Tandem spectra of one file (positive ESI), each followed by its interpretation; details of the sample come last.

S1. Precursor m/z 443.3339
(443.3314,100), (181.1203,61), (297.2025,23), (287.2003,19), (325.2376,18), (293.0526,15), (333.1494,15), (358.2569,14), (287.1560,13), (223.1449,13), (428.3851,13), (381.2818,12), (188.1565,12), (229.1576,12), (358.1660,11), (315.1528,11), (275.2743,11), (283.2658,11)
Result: Unknown. It comes off at 7.4 min.

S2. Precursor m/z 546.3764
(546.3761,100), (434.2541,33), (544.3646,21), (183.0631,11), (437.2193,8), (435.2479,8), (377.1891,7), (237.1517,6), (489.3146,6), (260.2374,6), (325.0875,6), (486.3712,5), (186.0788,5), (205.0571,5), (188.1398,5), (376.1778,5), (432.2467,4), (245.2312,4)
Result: Ion formula probably C30H53NNaO6+. Another ion of the same compound would help confirm this. It comes off at 9.1 min.

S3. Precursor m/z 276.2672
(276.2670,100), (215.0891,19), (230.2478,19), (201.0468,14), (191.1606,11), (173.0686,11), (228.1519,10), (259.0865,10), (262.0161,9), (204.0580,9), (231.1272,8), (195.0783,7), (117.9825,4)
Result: Ion formula probably C19H34N+. May be an in-source fragment. It comes off at 6.5 min.

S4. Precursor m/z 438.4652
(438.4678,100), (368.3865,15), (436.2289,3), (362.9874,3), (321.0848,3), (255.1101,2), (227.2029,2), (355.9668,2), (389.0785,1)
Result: Candidate ion formulas, none certain: C29H60NO+ 0.22. It comes off at 11.4 min.

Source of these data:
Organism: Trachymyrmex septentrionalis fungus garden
Instrument: maXis
Material: fungus garden
Method: C18 reversed phase, ESI, maXis Q-TOF
Extract: dichloromethane/methanol
Data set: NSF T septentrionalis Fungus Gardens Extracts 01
